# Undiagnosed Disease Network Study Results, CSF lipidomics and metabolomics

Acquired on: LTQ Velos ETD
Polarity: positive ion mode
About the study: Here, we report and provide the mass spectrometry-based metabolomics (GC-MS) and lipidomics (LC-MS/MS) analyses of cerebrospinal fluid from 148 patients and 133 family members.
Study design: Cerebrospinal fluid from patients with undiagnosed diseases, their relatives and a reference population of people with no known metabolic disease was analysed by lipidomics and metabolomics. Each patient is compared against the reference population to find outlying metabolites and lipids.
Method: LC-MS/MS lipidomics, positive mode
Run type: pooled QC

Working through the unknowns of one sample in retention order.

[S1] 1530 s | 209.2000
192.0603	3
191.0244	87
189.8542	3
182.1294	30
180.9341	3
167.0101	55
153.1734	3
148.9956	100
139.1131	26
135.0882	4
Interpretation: Best ion formula, uncertain: C13H25N2+. This scan alone may not settle the call. Much of the strong signal is not assigned to this ion.

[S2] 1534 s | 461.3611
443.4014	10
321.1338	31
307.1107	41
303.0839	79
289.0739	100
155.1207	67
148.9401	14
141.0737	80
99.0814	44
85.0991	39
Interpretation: Composition C29H49O4+; not identified further. This scan alone may not settle the call. Much of the strong signal is not assigned to this ion.

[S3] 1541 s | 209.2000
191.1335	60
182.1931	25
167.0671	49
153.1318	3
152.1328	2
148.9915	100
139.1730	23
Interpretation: Best ion formula, uncertain: C13H25N2+. This scan alone may not settle the call. Much of the strong signal is not assigned to this ion.

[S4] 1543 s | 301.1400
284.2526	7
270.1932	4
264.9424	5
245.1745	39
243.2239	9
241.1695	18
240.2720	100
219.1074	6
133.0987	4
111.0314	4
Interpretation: Composition C16H22NaO4+; not identified further. This ion alone may not settle the call.

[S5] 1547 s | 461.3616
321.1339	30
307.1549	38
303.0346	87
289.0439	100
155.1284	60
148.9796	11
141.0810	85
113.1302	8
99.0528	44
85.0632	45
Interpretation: Best ion formula, uncertain: C29H49O4+. This scan alone may not settle the call. Much of the strong signal is not assigned to this ion.

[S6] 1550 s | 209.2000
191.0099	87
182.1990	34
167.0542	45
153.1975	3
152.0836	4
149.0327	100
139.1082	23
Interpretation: Best ion formula, uncertain: C13H25N2+. This scan alone may not settle the call. Much of the strong signal is not assigned to this ion.

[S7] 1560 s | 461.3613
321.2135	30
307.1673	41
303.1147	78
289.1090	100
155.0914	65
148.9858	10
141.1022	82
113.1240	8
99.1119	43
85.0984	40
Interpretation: Composition C29H49O4+; not identified further. This scan alone may not settle the call. Much of the strong signal is not assigned to this ion.

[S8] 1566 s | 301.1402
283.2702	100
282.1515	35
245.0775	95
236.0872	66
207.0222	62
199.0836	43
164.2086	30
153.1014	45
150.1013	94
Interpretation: Best ion formula, uncertain: C16H22NaO4+.

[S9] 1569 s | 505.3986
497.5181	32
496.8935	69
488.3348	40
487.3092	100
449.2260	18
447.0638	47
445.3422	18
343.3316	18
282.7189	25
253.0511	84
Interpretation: Best ion formula, uncertain: C30H53N2O4+. This scan alone may not settle the call.

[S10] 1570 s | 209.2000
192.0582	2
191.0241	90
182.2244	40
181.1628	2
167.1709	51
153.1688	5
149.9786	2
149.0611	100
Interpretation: Best ion formula, uncertain: C13H25N2+. This scan alone may not settle the call. Much of the strong signal is not assigned to this ion.

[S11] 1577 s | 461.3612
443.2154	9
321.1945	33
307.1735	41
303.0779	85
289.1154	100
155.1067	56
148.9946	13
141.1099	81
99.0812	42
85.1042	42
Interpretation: Best ion formula, uncertain: C29H49O4+. This ion alone may not settle the call. Much of the strong signal is not assigned to this ion.

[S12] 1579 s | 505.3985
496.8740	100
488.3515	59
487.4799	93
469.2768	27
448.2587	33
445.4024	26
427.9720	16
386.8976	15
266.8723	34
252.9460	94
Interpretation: Best ion formula, uncertain: C30H53N2O4+. This scan alone may not settle the call. Much of the strong signal is not assigned to this ion.

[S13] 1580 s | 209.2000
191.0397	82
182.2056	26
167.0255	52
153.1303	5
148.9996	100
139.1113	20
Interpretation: Best ion formula, uncertain: C13H25N2+. This scan alone may not settle the call. Much of the strong signal is not assigned to this ion.

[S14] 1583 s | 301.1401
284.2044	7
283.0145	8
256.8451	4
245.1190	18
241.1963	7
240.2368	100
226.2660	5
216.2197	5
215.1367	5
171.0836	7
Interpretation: Composition C16H22NaO4+; not identified further. This ion alone may not settle the call.

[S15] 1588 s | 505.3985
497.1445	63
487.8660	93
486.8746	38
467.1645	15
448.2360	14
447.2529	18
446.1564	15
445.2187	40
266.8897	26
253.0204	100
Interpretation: Best ion formula, uncertain: C30H53N2O4+. This scan alone may not settle the call. Much of the strong signal is not assigned to this ion.

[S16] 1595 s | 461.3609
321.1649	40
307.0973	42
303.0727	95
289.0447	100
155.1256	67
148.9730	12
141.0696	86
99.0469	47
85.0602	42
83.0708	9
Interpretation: Best ion formula, uncertain: C29H49O4+. This scan alone may not settle the call. Much of the strong signal is not assigned to this ion.

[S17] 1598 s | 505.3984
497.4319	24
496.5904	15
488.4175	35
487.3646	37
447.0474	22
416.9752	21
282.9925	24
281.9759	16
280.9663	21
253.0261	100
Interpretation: Best ion formula, uncertain: C30H53N2O4+. This scan alone may not settle the call.

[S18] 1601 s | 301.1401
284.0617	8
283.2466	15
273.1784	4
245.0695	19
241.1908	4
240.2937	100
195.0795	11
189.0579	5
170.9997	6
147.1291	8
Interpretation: Composition C16H22NaO4+; not identified further. This ion alone may not settle the call.

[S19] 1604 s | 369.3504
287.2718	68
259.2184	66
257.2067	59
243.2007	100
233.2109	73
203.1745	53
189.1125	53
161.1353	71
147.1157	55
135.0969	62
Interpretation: Composition C27H45+; not identified further. This scan alone may not settle the call. Much of the strong signal is not assigned to this ion.

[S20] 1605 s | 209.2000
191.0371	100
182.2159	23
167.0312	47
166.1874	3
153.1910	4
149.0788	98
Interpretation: Best ion formula, uncertain: C13H25N2+. This scan alone may not settle the call. Much of the strong signal is not assigned to this ion.

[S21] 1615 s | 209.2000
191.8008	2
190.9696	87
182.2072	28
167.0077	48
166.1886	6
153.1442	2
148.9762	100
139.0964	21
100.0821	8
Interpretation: Best ion formula, uncertain: C13H25N2+. This scan alone may not settle the call. Much of the strong signal is not assigned to this ion.

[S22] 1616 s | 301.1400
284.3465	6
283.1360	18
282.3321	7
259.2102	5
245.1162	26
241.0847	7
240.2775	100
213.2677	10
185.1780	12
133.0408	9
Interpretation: Best ion formula, uncertain: C16H22NaO4+. This scan alone may not settle the call.

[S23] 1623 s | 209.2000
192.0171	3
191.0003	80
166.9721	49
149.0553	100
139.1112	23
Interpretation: Best ion formula, uncertain: C13H25N2+. This scan alone may not settle the call. Much of the strong signal is not assigned to this ion.

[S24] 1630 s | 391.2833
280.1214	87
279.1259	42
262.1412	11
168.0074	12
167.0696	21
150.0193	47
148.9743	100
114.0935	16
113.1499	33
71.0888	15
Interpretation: Best ion formula, uncertain: C24H39O4+. Much of the strong signal is not assigned to this ion.

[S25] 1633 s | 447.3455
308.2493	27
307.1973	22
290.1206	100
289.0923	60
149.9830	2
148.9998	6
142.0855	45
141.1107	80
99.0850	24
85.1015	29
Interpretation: Best ion formula, uncertain: C28H47O4+. This scan alone may not settle the call. Much of the strong signal is not assigned to this ion.

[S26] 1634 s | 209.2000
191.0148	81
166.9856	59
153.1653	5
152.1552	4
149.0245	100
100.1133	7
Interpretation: Best ion formula, uncertain: C13H25N2+. This scan alone may not settle the call. Much of the strong signal is not assigned to this ion.

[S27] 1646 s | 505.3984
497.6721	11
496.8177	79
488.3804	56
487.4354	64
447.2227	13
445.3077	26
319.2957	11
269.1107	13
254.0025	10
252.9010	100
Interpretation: Best ion formula, uncertain: C30H53N2O4+. This scan alone may not settle the call. Much of the strong signal is not assigned to this ion.

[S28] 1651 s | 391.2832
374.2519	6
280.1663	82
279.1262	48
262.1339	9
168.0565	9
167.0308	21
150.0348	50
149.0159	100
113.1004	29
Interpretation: Best ion formula, uncertain: C24H39O4+. Much of the strong signal is not assigned to this ion.

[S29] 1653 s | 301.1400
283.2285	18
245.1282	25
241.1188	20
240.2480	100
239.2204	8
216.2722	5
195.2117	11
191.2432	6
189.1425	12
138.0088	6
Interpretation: Composition C16H22NaO4+; not identified further. This ion alone may not settle the call.

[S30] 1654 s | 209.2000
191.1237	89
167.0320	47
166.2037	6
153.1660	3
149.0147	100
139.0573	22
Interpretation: Best ion formula, uncertain: C13H25N2+. This scan alone may not settle the call. Much of the strong signal is not assigned to this ion.

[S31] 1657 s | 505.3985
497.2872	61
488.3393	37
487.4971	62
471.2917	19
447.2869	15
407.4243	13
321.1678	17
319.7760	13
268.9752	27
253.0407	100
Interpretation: Best ion formula, uncertain: C30H53N2O4+.

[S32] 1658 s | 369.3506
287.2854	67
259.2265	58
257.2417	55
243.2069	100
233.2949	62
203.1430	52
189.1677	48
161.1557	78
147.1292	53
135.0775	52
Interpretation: Composition C27H45+; not identified further. This scan alone may not settle the call. Much of the strong signal is not assigned to this ion.

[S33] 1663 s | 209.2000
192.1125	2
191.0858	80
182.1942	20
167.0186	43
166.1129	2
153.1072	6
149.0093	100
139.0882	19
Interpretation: Best ion formula, uncertain: C13H25N2+. This scan alone may not settle the call. Much of the strong signal is not assigned to this ion.

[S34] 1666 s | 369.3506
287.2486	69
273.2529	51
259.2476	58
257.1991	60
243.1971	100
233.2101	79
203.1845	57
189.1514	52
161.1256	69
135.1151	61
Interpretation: Best ion formula, uncertain: C27H45+. This scan alone may not settle the call. Much of the strong signal is not assigned to this ion.
